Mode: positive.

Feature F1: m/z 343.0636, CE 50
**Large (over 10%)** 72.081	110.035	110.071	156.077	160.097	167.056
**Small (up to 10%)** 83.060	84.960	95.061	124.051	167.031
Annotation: The ion is C12H16NaO10+. This scan alone may not settle the call.

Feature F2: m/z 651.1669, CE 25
**Large (over 10%)** 150.055 [C8H8NO2+]	326.087 [C14H16NO8+]
Annotation: Ion formula probably C28H31N2O16+. This scan alone may not settle the call. Estimated probability 0.73.

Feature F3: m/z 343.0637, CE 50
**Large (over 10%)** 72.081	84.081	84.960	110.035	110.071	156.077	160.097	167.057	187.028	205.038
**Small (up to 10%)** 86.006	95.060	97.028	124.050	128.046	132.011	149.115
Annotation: By mass alone: 167.057 C6H7N4O2+, 156.077 C6H10N3O2+, 124.050 C5H6N3O+, 110.071 C5H8N3+, 110.035 C4H4N3O+, 84.081 C5H10N+, 72.081 C4H10N+. Commonly read as 110.071 (histidine immonium), though other structures fit. No confident formula. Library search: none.

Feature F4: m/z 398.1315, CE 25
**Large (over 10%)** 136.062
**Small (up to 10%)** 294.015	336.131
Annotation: By mass alone: 136.062 C5H6N5+. Commonly read as 136.062 (protonated adenine), though other structures fit. Ranked ion formulas (unconfirmed): C15H20N5O8+ (80% of fragment height). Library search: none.

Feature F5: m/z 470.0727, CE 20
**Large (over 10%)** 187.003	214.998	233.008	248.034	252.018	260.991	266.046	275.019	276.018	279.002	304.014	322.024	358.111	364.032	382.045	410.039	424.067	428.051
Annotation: Precursor loses CH2O2 to 424.067. No confident formula. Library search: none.

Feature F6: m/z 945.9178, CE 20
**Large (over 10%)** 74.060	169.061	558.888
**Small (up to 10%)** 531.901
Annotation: By mass alone: 169.061 C7H9N2O3+, 74.060 C3H8NO+. No confident formula. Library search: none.

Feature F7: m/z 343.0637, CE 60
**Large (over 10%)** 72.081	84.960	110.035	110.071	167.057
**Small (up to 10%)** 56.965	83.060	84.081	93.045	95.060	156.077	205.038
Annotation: The ion is C12H16NaO10+. This scan alone may not settle the call.

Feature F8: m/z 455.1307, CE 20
**Large (over 10%)** 130.050 [C5H8NO3+]	132.045 [C8H6NO+]	150.055 [C8H8NO2+]
**Small (up to 10%)** 279.097 [C13H15N2O5+]	455.130 [precursor]
Annotation: Ion formula probably C19H23N2O11+. Estimated probability 0.71.

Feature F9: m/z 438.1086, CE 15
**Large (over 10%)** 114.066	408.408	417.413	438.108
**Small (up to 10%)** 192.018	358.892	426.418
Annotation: By mass alone: 114.066 C4H8N3O+. Ranked ion formulas (unconfirmed): C25H16N3O5+ (27% of fragment height). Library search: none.

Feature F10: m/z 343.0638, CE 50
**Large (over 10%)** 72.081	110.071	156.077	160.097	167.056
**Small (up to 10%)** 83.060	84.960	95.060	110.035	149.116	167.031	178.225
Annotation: The ion is C12H16NaO10+. This scan alone may not settle the call.

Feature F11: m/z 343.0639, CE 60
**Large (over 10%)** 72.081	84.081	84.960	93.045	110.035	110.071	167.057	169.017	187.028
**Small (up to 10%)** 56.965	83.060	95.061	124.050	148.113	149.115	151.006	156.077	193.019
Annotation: By mass alone: 167.057 C6H7N4O2+, 156.077 C6H10N3O2+, 124.050 C5H6N3O+, 110.071 C5H8N3+, 110.035 C4H4N3O+, 95.061 C5H7N2+, 93.045 C5H5N2+, 84.081 C5H10N+, 83.060 C4H7N2+, 72.081 C4H10N+. Commonly read as 110.071 (histidine immonium), though other structures fit. No confident formula. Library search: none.

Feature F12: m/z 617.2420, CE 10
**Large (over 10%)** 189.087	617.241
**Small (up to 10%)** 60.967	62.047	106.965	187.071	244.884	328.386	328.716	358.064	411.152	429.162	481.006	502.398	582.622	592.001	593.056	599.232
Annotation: Precursor loses H2O to 599.232. Ranked ion formulas (unconfirmed): C34H38N2O7P+ (48% of fragment height). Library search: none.

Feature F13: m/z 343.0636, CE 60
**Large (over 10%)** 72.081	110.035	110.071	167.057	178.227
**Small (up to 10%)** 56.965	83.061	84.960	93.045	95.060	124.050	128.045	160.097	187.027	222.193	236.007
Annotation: The ion is C12H16NaO10+. This scan alone may not settle the call.

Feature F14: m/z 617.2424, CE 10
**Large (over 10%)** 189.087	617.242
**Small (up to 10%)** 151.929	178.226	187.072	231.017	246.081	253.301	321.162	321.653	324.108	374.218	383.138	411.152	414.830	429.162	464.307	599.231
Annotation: Ranked ion formulas (unconfirmed): C34H38N2O7P+ (69% of fragment height). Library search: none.

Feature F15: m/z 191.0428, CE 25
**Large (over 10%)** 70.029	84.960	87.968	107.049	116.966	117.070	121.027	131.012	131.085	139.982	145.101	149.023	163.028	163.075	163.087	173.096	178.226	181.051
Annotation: By mass alone: 70.029 C3H4NO+. No confident formula. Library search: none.

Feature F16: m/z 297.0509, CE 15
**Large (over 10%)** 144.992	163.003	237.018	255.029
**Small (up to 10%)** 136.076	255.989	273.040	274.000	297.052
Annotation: Reads as inorganic or metal-containing ion. This scan alone may not settle the call. Estimated probability 0.78.

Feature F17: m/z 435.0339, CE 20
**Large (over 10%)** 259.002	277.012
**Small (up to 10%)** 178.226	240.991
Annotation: Reads as inorganic or metal-containing ion. This scan alone may not settle the call. Estimated probability 0.78.

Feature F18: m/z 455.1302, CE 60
**Large (over 10%)** 57.034 [C3H5O+]	68.050 [C4H6N+]	84.045 [C4H6NO+]	112.039 [C5H6NO2+]	130.050 [C5H8NO3+]	132.045 [C8H6NO+]
**Small (up to 10%)** 56.965	75.044 [C3H7O2+]	169.017	178.225	187.027
Annotation: Ion formula probably C19H23N2O11+. This scan alone may not settle the call. Estimated probability 0.70.

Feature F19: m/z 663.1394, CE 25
**Large (over 10%)** 167.032 [C6H8NaO4+]	311.061 [C10H15O11+]	343.065 [C12H16NaO10+]
**Small (up to 10%)** 199.022 [C6H8NaO6+]	329.073	487.096
Annotation: Ion formula probably C24H32NaO20+. Estimated probability 0.62.

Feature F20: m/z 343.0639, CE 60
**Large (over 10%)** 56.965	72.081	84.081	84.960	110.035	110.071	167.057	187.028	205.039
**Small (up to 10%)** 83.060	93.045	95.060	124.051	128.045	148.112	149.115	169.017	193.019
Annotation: By mass alone: 167.057 C6H7N4O2+, 124.051 C5H6N3O+, 110.071 C5H8N3+, 110.035 C4H4N3O+, 95.060 C5H7N2+, 93.045 C5H5N2+, 84.081 C5H10N+, 83.060 C4H7N2+, 72.081 C4H10N+. Commonly read as 110.071 (histidine immonium), though other structures fit. No confident formula. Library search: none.

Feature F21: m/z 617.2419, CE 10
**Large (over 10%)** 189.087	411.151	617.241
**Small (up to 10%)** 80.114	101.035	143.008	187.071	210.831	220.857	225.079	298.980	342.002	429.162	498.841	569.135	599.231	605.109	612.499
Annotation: Precursor loses H2O to 599.231. By mass alone: 101.035 C3H5N2O2+. No confident formula. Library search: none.

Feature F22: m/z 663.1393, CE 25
**Large (over 10%)** 167.032 [C6H8NaO4+]	311.061 [C10H15O11+]	343.065 [C12H16NaO10+]
**Small (up to 10%)** 199.022 [C6H8NaO6+]	329.072 [C10H17O12+]	487.094 [C16H23O17+]
Annotation: Ion formula probably C24H32NaO20+. Estimated probability 0.62.

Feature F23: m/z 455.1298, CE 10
**Large (over 10%)** 130.050 [C5H8NO3+]	455.129 [precursor]
**Small (up to 10%)** 56.898	115.989	132.044 [C8H6NO+]	150.055 [C8H8NO2+]	245.757	277.016	279.096	284.964	291.032	295.027	326.087 [C14H16NO8+]	332.938	395.017
Annotation: Ion formula probably C19H23N2O11+. Estimated probability 0.71.

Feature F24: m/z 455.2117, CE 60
**Large (over 10%)** 68.049 [C4H6N+]	84.045 [C4H6NO+]	130.050 [C5H8NO3+]	132.044 [C8H6NO+]	151.084 [C6H12N2NaO+]	152.068 [C6H11NNaO2+]	197.090 [C7H14N2NaO3+]	239.100 [C9H16N2NaO4+]
**Small (up to 10%)** 70.065 [C4H8N+]	112.039 [C5H6NO2+]	153.066 [C7H9N2O2+]	162.022	213.109 [C6H17N2O6+]
Annotation: [2M+Na]+ of C9H16N2O4; a weak lead is 2,5-Bis(acetylamino)pentanoic acid, CC(=O)NCCCC(NC(C)=O)C(=O)O or something close to it. Another ion of the same compound would help confirm this. Estimated probability 0.59.

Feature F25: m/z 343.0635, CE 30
**Large (over 10%)** 167.031 [C6H8NaO4+]	199.021 [C6H8NaO6+]	212.148	283.012
**Small (up to 10%)** 132.011	167.056 [C5H11O6+]	211.144	272.009	273.028	298.131	343.064 [precursor]
Annotation: Ion C12H16NaO10+, likely [M+Na]+ of C12H16O10; structure open. Estimated probability 0.90.

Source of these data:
Organism listed for the study: Homo sapiens
Study: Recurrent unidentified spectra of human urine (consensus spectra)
